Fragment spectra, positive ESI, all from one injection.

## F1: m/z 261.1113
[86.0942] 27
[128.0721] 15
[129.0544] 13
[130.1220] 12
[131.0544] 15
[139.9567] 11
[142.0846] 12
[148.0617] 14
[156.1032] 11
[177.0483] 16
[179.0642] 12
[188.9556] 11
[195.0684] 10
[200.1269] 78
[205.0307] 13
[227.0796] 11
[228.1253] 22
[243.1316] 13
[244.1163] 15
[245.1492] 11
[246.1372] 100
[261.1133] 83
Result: Fragments with one fitting formula: 156.1032 C8H14NO2+. RT 49 s.

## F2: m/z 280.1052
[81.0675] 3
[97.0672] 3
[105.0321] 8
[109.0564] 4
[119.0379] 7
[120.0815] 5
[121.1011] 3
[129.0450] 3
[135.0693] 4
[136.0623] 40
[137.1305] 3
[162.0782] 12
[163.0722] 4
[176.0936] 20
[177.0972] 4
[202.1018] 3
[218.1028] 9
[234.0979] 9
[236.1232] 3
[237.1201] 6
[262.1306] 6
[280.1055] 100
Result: C11H14N5O4+; most likely C11H13N5O4 as [M+H]+. No structure assigned. Confidence 0.77. RT 49 s.
Peak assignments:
  105.0321 C5H3N3+•
  120.0815 C8H10N+
  129.0450 C8H5N2+
  135.0693 C8H9NO+•
  136.0623 C5H6N5+
  162.0782 C7H8N5+
  163.0722 C5H11N2O4+
  176.0936 C8H10N5+
  234.0979 C10H12N5O2+ (CH2O2 lost)
  280.1055 precursor
Possible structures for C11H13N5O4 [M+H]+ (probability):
  decoyinine, C=C1OC(CO)(n2cnc3c(N)ncnc32)C(O)C1O, p=0.08
  CC(Nc1[nH]cnc2ncnc1-2)C1OC1(CO)C(=O)O (in silico), p=0.05
  Nc1ncnc2c1ncn2C12COCC(O1)C(O)C2O, p=0.04
  not listed, p=0.83

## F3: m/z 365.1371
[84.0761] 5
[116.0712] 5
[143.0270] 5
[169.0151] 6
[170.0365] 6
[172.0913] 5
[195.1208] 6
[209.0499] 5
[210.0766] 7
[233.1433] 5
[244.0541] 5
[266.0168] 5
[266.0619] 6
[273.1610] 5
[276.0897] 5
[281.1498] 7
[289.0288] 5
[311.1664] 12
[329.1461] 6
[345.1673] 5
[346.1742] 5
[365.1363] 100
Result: Tentative composition C20H22NaO5+. This scan alone may not settle the call. RT 49 s.

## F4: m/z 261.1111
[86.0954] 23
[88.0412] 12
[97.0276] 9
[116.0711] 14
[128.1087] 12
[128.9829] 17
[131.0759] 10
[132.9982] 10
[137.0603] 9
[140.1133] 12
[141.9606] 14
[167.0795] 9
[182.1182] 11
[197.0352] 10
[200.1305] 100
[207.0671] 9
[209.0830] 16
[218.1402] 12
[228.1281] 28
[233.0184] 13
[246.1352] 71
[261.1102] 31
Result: Fragments with one fitting formula: 116.0711 C5H10NO2+. RT 50 s.

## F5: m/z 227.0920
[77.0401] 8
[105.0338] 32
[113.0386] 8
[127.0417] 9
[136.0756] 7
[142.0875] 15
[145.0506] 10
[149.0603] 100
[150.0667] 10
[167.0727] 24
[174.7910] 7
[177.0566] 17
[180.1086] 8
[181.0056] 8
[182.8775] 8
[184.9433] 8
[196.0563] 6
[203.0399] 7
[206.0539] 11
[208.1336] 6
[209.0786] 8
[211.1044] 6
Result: C11H15O5+; most likely C11H14O5 as [M+H]+. No structure assigned. Confidence 0.79. RT 50 s.
Peak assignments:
  105.0338 C7H5O+
  113.0386 C9H5+
  145.0506 C6H9O4+ (C5H6O lost)
  149.0603 C9H9O2+ (C2H6O3 lost)
Possible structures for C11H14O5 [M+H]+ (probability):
  Genipin, COC(=O)C1=COC(O)C2C(CO)=CCC12, p=0.34
  C=C1C2OC(OC)C3C1C1OC1C3(CO)O2, p=0.04
  not listed, p=0.62

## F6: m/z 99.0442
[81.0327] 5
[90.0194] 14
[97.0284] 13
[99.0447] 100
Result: C5H7O2+; most likely C5H6O2 as [M+H]+. No structure assigned. RT 51 s.

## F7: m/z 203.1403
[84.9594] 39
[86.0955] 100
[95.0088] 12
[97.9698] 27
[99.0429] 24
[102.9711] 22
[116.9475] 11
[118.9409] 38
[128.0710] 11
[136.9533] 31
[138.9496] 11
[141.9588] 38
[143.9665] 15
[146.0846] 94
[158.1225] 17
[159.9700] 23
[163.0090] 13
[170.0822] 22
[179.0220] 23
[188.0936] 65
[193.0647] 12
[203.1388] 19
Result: Tentative composition C9H19N2O3+. This scan alone may not settle the call. Much of the strong signal is not assigned to this ion. RT 51 s.

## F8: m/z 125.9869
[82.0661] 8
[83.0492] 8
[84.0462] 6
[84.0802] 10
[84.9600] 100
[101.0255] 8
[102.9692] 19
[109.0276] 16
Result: Likely inorganic or metal-containing ion. Confidence 0.80. RT 51 s.

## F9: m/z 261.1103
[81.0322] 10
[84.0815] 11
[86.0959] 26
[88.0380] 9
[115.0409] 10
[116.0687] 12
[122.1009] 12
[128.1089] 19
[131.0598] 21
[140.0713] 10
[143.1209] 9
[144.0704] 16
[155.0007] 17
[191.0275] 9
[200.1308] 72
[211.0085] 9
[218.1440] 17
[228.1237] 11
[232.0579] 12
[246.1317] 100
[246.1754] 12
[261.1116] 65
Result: Fragments with one fitting formula: 140.0713 C7H10NO2+, 86.0959 C5H12N+, 84.0815 C5H10N+. RT 51 s.

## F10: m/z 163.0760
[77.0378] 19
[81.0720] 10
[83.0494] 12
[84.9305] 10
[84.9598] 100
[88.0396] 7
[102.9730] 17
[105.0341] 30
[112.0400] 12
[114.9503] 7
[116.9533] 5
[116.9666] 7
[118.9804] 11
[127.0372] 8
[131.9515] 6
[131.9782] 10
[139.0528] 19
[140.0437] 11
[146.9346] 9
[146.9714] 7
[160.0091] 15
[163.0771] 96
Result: C10H11O2+; most likely C10H10O2 as [M+H]+. No structure assigned. RT 53 s.

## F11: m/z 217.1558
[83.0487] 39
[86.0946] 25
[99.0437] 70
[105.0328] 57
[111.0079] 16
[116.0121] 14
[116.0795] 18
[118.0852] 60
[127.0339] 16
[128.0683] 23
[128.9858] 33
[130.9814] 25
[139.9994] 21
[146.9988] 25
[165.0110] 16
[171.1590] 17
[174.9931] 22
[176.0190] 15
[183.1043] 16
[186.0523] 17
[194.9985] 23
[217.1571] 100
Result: Unassigned. RT 54 s.

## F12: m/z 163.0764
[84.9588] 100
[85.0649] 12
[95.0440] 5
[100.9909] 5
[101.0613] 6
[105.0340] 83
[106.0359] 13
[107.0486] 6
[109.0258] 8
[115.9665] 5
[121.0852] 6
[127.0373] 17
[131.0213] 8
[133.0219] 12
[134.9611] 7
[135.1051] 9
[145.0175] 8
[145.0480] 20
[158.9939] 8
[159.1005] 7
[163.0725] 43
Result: Ion formula C10H11O2+; adduct and structure open. Much of the strong signal is not assigned to this ion. RT 54 s.

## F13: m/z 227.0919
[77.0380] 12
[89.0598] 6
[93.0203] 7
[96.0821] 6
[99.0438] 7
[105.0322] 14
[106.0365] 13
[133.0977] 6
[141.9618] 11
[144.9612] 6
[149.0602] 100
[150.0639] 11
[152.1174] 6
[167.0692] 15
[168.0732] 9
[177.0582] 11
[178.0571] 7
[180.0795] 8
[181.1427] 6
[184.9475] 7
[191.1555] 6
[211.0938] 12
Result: Tentative composition C11H15O5+. Confidence 0.87. RT 55 s.
Peak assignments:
  77.0380 C6H5+
  89.0598 C4H9O2+
  99.0438 C5H7O2+
  149.0602 C9H9O2+ (C2H6O3 lost)
Possible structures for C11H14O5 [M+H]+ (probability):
  Genipin, COC(=O)C1=COC(O)C2C(CO)=CCC12, p=0.25
  not listed, p=0.75

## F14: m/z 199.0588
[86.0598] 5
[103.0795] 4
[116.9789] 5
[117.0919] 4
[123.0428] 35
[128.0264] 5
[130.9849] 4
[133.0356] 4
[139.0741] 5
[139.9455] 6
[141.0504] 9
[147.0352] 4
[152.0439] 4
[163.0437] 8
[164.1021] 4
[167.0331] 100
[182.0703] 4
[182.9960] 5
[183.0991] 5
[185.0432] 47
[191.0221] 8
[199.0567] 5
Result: Ion formula C7H12NaO5+; adduct and structure open. This scan alone may not settle the call. RT 55 s.

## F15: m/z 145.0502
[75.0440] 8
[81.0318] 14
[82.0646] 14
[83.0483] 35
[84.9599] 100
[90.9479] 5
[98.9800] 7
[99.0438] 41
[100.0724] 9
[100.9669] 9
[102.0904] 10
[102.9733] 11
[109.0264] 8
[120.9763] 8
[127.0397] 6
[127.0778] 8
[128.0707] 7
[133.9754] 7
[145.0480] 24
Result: Ion formula C6H9O4+; adduct and structure open. Much of the strong signal is not assigned to this ion. RT 56 s.

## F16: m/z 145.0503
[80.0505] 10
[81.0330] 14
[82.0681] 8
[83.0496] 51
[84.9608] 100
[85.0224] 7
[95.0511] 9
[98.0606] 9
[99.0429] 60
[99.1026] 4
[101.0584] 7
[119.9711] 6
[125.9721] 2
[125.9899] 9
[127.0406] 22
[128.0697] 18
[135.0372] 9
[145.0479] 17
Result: Ion formula C6H9O4+; adduct and structure open. RT 57 s.

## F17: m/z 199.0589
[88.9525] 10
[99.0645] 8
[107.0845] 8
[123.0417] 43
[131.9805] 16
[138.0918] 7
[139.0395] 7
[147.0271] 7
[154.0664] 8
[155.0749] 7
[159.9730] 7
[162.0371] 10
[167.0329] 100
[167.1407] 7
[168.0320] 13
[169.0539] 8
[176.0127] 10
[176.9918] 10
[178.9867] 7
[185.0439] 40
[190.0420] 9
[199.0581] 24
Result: C7H12NaO5+; most likely C7H12O5 as [M+Na]+. No structure assigned. This scan alone may not settle the call. Confidence 0.80. RT 57 s.
Peak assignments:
  123.0417 C5H8NaO2+ (C2H4O3 lost)
  139.0395 C7H7O3+ (H5NaO2 lost)
  147.0271 C3H8NaO5+ (C4H4 lost)
  167.0329 C6H8NaO4+ (CH4O lost)
  199.0581 precursor

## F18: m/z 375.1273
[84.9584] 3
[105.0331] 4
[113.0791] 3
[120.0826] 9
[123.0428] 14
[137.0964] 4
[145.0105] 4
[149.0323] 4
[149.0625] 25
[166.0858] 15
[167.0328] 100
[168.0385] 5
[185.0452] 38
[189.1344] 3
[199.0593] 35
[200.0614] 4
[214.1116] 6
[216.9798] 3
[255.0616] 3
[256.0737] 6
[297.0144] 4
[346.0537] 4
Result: Tentative composition C14H24NaO10+. Confidence 0.58. RT 58 s.
Peak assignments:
  105.0331 C7H5O+
  123.0428 C5H8NaO2+
  137.0964 C9H13O+
  167.0328 C6H8NaO4+
  185.0452 C8H9O5+
  199.0593 C7H12NaO5+

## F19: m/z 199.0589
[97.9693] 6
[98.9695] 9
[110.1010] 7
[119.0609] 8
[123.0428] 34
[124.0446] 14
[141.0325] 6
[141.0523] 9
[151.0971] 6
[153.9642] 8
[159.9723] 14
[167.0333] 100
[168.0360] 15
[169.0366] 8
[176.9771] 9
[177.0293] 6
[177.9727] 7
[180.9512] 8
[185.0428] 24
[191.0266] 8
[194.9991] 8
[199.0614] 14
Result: Ion formula C7H12NaO5+; adduct and structure open. This scan alone may not settle the call. Much of the strong signal is not assigned to this ion. RT 58 s.

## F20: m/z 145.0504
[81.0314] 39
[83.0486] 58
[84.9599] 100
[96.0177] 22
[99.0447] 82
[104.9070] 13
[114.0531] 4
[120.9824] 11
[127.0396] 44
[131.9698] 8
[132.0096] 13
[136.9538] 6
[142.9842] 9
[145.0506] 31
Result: Ion formula C6H9O4+; adduct and structure open. RT 58 s.

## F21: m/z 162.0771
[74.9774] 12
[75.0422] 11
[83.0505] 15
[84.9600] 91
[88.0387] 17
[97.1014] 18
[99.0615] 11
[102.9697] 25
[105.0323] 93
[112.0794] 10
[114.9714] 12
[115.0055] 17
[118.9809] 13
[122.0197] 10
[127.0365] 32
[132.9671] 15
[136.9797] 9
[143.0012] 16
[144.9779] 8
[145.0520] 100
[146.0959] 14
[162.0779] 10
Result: Tentative composition C6H12NO4+. This scan alone may not settle the call. Much of the strong signal is not assigned to this ion. RT 59 s.

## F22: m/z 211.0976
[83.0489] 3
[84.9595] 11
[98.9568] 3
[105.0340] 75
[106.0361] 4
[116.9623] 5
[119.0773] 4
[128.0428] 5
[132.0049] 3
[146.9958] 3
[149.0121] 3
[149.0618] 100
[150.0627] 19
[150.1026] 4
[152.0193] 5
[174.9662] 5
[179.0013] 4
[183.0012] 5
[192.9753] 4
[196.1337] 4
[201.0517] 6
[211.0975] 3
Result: Ion formula C11H15O4+; adduct and structure open. This scan alone may not settle the call. Much of the strong signal is not assigned to this ion. RT 60 s.

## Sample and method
Organism: Homo sapiens
Mass spectrometer: maXis
This injection: clinical group: rotavirus vaccine non-responder; extract: 90% ethanol; treatment: antibiotic use: <6 months; material: stool; cesarean delivery: No
Data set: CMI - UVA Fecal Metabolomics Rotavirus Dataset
Tags: CMI, GNPS, Fecal, Metabolomics
MassIVE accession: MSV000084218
